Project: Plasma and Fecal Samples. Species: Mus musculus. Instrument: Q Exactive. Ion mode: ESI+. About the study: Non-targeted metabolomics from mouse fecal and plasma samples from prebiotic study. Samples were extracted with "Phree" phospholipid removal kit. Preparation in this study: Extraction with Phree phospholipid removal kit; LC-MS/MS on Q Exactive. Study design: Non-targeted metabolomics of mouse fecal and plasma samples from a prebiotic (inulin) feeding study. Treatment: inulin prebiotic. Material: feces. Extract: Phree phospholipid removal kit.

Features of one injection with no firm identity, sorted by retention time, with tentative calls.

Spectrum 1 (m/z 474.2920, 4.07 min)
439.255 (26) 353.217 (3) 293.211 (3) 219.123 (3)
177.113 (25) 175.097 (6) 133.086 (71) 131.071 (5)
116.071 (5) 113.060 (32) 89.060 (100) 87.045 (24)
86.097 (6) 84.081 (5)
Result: Likely formula C20H40O11 ([M+NH4]+, ion C20H44NO11+).
Ranked candidates for C20H40O11 [M+NH4]+: 0.07 O=C(O)CCCOCCOCCOCCOCCOCCOCCOCCOCCO (in silico) | 0.06 COC(=O)CCOCCOCCOCCOCCOCCOCCOCCOCCO | 0.87 not listed
Assigned peaks: 439.255 = C20H39O10+ | 177.113 = C8H17O4+ | 175.097 = C8H15O4+ | 133.086 = C6H13O3+ | 131.071 = C6H11O3+ | 113.060 = C6H9O2+ | 89.060 = C4H9O2+ | 87.045 = C4H7O2+

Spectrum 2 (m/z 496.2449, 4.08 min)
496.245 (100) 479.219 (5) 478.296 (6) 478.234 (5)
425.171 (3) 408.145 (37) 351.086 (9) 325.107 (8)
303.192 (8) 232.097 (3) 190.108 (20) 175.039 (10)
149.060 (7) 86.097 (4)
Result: Likely formula C27H33N3O6 ([M+H]+, ion C27H34N3O6+). This scan alone may not settle the call.
Ranked candidates for C27H33N3O6 [M+H]+: 0.06 COc1ccc2cc1Oc1cc(cc(OC)c1O)C=CC(=O)NCCCCNCCCNC(=O)C=C2 | 0.04 COc1cc2ccc1Oc1cc(cc(OC)c1O)C=CC(=O)NCCCCNCCCNC(=O)C=C2 (in silico) | 0.03 COc1c2ccc(c1OC)Oc1cc(ccc1O)C=CC(=O)NCCCNCCCCNC(=O)C=C2 | 0.87 not listed
Assigned peaks: 496.245 = C27H34N3O6+ (precursor) | 479.219 = C27H31N2O6+ | 478.234 = C27H32N3O5+ | 425.171 = C23H25N2O6+ | 408.145 = C23H22NO6+ | 351.086 = C20H15O6+ | 325.107 = C19H17O5+ | 303.192 = C14H27N2O5+ | 232.097 = C13H14NO3+ | 190.108 = C8H16NO4+ | 175.039 = C10H7O3+ | 149.060 = C9H9O2+ | 86.097 = C5H12N+

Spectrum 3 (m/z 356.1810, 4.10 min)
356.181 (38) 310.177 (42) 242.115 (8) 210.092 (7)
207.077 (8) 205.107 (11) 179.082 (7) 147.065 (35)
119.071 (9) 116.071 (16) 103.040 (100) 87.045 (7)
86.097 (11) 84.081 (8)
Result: Best ion formula, uncertain: C16H26N3O6+.
Assigned peaks: 356.181 = C16H26N3O6+ (precursor) | 310.177 = C15H24N3O4+ | 210.092 = C14H12NO+ | 207.077 = C10H11N2O3+ | 205.107 = C9H17O5+ | 179.082 = C9H11N2O2+ | 147.065 = C6H11O4+ | 119.071 = C5H11O3+ | 116.071 = C5H10NO2+ | 103.040 = C4H7O3+ | 87.045 = C4H7O2+ | 86.097 = C5H12N+ | 84.081 = C5H10N+

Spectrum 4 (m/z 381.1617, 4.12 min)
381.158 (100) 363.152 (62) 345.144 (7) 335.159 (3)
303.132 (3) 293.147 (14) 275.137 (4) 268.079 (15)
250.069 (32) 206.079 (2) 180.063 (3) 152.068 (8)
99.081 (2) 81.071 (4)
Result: Precursor loses H2O to 363.152. By mass alone: 81.071 C6H9+. No confident formula. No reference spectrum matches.

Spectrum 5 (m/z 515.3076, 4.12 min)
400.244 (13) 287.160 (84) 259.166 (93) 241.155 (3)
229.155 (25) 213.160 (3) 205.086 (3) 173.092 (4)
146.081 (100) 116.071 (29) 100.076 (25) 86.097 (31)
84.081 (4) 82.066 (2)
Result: By mass alone: 146.081 C6H12NO3+, 116.071 C5H10NO2+, 100.076 C5H10NO+, 86.097 C5H12N+. Candidate ion formulas, none certain: C24H43N4O8+, score 0.09. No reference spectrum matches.

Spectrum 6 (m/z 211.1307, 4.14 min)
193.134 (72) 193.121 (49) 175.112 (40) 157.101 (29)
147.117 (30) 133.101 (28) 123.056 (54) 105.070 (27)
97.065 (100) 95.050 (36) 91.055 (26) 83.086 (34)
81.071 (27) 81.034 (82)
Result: Precursor loses H2O to 193.121. By mass alone: 83.086 C6H11+. No confident formula. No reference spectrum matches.

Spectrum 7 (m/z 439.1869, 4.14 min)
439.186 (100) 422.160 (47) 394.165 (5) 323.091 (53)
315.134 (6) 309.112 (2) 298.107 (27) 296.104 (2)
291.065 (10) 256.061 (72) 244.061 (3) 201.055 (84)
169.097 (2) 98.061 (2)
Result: Likely formula C24H26N2O6 ([M+H]+, ion C24H27N2O6+).
Assigned peaks: 439.186 = C24H27N2O6+ (precursor) | 422.160 = C24H24NO6+ | 394.165 = C23H24NO5+ | 323.091 = C19H15O5+ | 315.134 = C17H19N2O4+ | 298.107 = C17H16NO4+ | 291.065 = C18H11O4+ | 256.061 = C14H10NO4+ | 201.055 = C12H9O3+

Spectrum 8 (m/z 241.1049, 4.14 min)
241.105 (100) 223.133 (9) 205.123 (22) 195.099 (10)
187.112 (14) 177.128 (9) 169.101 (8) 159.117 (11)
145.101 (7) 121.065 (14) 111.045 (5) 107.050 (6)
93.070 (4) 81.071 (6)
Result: Best ion formula, uncertain: C10H18NaO5+. Another ion of the same compound would help confirm this.

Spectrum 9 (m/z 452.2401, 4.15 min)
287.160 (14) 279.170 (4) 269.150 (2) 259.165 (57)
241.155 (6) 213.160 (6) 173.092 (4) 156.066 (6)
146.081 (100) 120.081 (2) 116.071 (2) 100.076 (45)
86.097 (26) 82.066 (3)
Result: Likely formula C22H33N3O7 ([M+H]+, ion C22H34N3O7+). Likely class: Carboxylic acids and derivatives.
Assigned peaks: 287.160 = C13H23N2O5+ | 259.165 = C12H23N2O4+ | 241.155 = C12H21N2O3+ | 213.160 = C11H21N2O2+ | 156.066 = C7H10NO3+ | 146.081 = C6H12NO3+ | 100.076 = C5H10NO+ | 86.097 = C5H12N+

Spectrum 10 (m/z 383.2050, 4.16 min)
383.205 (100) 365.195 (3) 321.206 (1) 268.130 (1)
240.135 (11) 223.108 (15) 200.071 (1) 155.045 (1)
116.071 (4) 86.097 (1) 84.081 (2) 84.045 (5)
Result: Precursor loses H2O to 365.195. By mass alone: 155.045 C6H7N2O3+, 116.071 C5H10NO2+, 86.097 C5H12N+, 84.081 C5H10N+, 84.045 C4H6NO+. Candidate ion formulas, none certain: C16H27N6O5+, score 0.17; C14H32N4O6P+, score 0.09. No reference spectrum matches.

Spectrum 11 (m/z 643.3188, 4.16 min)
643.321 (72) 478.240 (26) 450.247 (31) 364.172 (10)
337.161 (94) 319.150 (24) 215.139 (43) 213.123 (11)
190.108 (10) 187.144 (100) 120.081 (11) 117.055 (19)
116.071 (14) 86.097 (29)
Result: By mass alone: 120.081 C8H10N+, 117.055 C5H9O3+, 116.071 C5H10NO2+, 86.097 C5H12N+. No confident formula. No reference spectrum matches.

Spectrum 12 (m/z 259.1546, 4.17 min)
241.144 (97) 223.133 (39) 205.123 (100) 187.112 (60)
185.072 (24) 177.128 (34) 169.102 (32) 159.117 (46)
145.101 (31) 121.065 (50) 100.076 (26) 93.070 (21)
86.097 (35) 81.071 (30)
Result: Precursor loses H2O to 241.144, 2 H2O to 223.133, 3 H2O to 205.123. By mass alone: 100.076 C5H10NO+, 93.070 C7H9+, 86.097 C5H12N+, 81.071 C6H9+. No confident formula. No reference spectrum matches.

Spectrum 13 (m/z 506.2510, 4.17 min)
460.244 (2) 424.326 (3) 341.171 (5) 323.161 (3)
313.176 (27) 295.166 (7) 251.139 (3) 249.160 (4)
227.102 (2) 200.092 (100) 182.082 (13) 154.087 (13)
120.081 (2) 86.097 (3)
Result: Likely formula C25H35N3O8 ([M+H]+, ion C25H36N3O8+). This scan alone may not settle the call.
Assigned peaks: 341.171 = C16H25N2O6+ | 313.176 = C15H25N2O5+ | 295.166 = C15H23N2O4+ | 249.160 = C14H21N2O2+ | 200.092 = C9H14NO4+ | 182.082 = C9H12NO3+ | 154.087 = C8H12NO2+

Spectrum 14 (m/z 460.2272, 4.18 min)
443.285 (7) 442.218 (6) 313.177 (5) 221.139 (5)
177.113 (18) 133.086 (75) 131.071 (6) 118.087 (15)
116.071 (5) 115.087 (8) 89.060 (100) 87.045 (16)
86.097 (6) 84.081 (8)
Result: By mass alone: 118.087 C5H12NO2+, 116.071 C5H10NO2+, 115.087 C5H11N2O+, 89.060 C4H9O2+, 87.045 C4H7O2+, 86.097 C5H12N+, 84.081 C5H10N+. Candidate ion formulas, none certain: C20H34N3O9+, score 0.12. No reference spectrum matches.

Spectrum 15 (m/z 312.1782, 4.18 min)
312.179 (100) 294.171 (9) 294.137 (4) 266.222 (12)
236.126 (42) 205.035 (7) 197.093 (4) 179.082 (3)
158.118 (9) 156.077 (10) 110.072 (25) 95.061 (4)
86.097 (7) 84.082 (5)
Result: Likely formula C14H27NO5 ([M+Na]+, ion C14H27NNaO5+). Another ion of the same compound would help confirm this.
Assigned peaks: 312.179 = C14H27NNaO5+ (precursor) | 236.126 = C11H19NNaO3+ | 158.118 = C8H16NO2+ | 86.097 = C5H12N+ | 84.082 = C5H10N+

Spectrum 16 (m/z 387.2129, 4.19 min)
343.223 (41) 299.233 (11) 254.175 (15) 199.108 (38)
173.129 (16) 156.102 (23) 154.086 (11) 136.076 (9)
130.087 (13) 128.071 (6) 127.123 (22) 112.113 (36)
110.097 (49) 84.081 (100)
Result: Precursor loses CO2 to 343.223. By mass alone: 130.087 C6H12NO2+, 127.123 C7H15N2+, 112.113 C7H14N+, 110.097 C7H12N+, 84.081 C5H10N+. Candidate ion formulas, none certain: C18H31N2O7+, score 0.43. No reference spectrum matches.

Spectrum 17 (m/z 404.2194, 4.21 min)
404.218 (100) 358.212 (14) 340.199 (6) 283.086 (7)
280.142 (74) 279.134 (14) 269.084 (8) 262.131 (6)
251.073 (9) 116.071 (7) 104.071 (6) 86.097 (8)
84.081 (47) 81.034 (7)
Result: By mass alone: 116.071 C5H10NO2+, 104.071 C4H10NO2+, 86.097 C5H12N+, 84.081 C5H10N+, 81.034 C5H5O+. Candidate ion formulas, none certain: C21H30N3O5+, score 0.39. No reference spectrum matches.

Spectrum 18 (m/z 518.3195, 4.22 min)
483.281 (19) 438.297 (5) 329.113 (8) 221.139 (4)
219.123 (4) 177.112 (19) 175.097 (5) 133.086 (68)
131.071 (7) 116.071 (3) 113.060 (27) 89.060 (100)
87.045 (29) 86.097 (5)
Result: Likely formula C22H44O12 ([M+NH4]+, ion C22H48NO12+).
Ranked candidates for C22H44O12 [M+NH4]+: 0.18 COC(=O)CCOCCOCCOCCOCCOCCOCCOCCOCCOCCO | 0.04 O=CCOCCOCCOCCOCCOCCOCCOCCOCCOCCOCCO (in silico) | 0.78 not listed
Assigned peaks: 483.281 = C22H43O11+ | 221.139 = C10H21O5+ | 219.123 = C10H19O5+ | 177.112 = C8H17O4+ | 175.097 = C8H15O4+ | 133.086 = C6H13O3+ | 131.071 = C6H11O3+ | 113.060 = C6H9O2+ | 89.060 = C4H9O2+ | 87.045 = C4H7O2+

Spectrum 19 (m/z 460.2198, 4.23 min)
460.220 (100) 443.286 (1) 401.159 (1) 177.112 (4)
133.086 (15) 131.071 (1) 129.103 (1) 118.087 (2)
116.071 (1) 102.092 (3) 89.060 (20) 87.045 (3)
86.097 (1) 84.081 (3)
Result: Tentatively Dicoumaroyl Spermidine, O=C(C=Cc1ccc(O)cc1)NCCCCNCCCNC(=O)C=Cc1ccc(O)cc1 or a related isomer (C25H31N3O4, [M+Na]+). Another ion of the same compound would help confirm this.
Assigned peaks: 460.220 = C25H31N3NaO4+ (precursor) | 131.071 = C6H11O3+ | 129.103 = C6H13N2O+ | 118.087 = C5H12NO2+ | 116.071 = C5H10NO2+ | 102.092 = C5H12NO+ | 87.045 = C4H7O2+ | 86.097 = C5H12N+ | 84.081 = C5H10N+

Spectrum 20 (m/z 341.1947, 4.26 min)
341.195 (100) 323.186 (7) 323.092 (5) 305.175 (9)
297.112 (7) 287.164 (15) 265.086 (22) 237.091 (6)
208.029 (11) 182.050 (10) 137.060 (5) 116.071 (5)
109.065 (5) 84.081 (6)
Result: Likely metal adduct ion.

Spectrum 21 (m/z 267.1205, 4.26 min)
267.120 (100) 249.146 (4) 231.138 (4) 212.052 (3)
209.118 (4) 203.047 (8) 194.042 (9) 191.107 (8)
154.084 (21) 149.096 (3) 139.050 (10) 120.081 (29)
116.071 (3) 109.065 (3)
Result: By mass alone: 120.081 C8H10N+, 116.071 C5H10NO2+, 109.065 C7H9O+. No confident formula. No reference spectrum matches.

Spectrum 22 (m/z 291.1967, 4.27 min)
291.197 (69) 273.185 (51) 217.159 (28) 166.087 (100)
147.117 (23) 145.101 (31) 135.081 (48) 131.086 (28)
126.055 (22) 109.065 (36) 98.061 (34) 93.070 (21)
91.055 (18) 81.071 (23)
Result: Precursor loses H2O to 273.185. By mass alone: 147.117 C11H15+, 145.101 C11H13+, 131.086 C10H11+, 109.065 C7H9O+, 98.061 C5H8NO+, 93.070 C7H9+, 91.055 C7H7+, 81.071 C6H9+. No confident formula. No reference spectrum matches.

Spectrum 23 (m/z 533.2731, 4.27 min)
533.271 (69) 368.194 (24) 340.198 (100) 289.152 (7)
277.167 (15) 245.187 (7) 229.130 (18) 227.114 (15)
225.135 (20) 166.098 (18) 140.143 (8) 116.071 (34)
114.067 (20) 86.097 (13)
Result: By mass alone: 166.098 C8H12N3O+, 140.143 C9H18N+, 116.071 C5H10NO2+, 86.097 C5H12N+. Candidate ion formulas, none certain: C25H37N6O7+, score 0.17. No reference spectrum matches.

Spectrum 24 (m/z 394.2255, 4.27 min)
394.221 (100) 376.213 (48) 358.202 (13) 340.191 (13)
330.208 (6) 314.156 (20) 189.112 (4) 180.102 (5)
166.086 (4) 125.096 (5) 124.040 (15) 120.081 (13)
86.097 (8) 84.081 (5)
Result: Best ion formula, uncertain: C21H32NO6+.
Assigned peaks: 394.221 = C21H32NO6+ (precursor) | 376.213 = C21H30NO5+ | 358.202 = C21H28NO4+ | 340.191 = C21H26NO3+ | 330.208 = C20H28NO3+ | 189.112 = C9H17O4+ | 180.102 = C10H14NO2+ | 166.086 = C9H12NO2+ | 125.096 = C8H13O+ | 124.040 = C6H6NO2+ | 120.081 = C8H10N+ | 86.097 = C5H12N+ | 84.081 = C5H10N+

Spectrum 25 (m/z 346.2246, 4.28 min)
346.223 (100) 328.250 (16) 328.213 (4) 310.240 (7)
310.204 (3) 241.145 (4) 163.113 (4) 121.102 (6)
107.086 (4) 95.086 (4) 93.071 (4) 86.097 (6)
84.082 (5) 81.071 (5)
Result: Precursor loses 2 H2O to 310.204. By mass alone: 121.102 C9H13+, 107.086 C8H11+, 95.086 C7H11+, 93.071 C7H9+, 86.097 C5H12N+, 84.082 C5H10N+, 81.071 C6H9+. No confident formula. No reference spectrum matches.

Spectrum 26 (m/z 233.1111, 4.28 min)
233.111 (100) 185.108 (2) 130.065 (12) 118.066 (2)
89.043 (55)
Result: Best ion formula, uncertain: C13H17N2S+.
Ranked candidates for C13H18N2OS [M+H-H2O]+: 0.15 3-(4-aminophenyl)-N-(3-methylsulfanylpropyl)prop-2-enamide, CSCCCNC(=O)C=Cc1ccc(N)cc1 | 0.08 CSCCCNC(=O)C1Cc2ccccc2N1 | 0.77 not listed
Assigned peaks: 233.111 = C13H17N2S+ (precursor) | 185.108 = C12H13N2+ | 130.065 = C9H8N+ | 118.066 = C8H8N+ | 89.043 = C4H9S+

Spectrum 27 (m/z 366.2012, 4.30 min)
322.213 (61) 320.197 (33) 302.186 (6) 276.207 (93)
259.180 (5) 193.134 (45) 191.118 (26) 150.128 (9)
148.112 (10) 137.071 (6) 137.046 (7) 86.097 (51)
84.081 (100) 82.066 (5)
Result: Precursor loses CO2 to 322.213, CH2O2 to 320.197. By mass alone: 150.128 C10H16N+, 148.112 C10H14N+, 137.071 C7H9N2O+, 86.097 C5H12N+, 84.081 C5H10N+. Candidate ion formulas, none certain: C18H28N3O5+, score 0.35. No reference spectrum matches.

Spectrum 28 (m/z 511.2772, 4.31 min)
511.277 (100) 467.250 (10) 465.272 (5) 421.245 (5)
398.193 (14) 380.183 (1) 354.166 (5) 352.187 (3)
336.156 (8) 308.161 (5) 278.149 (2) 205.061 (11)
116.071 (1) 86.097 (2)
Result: Precursor loses CH2O2 to 465.272. By mass alone: 116.071 C5H10NO2+, 86.097 C5H12N+. Candidate ion formulas, none certain: C24H39N4O8+, score 0.33. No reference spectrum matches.

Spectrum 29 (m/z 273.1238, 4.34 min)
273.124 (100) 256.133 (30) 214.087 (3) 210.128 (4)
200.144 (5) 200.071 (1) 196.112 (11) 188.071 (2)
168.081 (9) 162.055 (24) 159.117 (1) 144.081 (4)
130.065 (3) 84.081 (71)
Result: Likely formula C15H16N2O3 ([M+H]+, ion C15H17N2O3+). This scan alone may not settle the call.
Ranked candidates for C15H16N2O3 [M+H]+: 0.12 N-(2-oxochromen-6-yl)piperidine-2-carboxamide, O=C(Nc1ccc2oc(=O)ccc2c1)C1CCCCN1 | 0.03 1-amino-N-(2-oxochromen-6-yl)cyclopentane-1-carboxamide, NC1(C(=O)Nc2ccc3oc(=O)ccc3c2)CCCC1 | 0.85 not listed
Assigned peaks: 273.124 = C15H17N2O3+ (precursor) | 214.087 = C13H12NO2+ | 196.112 = C14H14N+ | 168.081 = C12H10N+ | 162.055 = C9H8NO2+ | 144.081 = C10H10N+ | 130.065 = C9H8N+ | 84.081 = C5H10N+
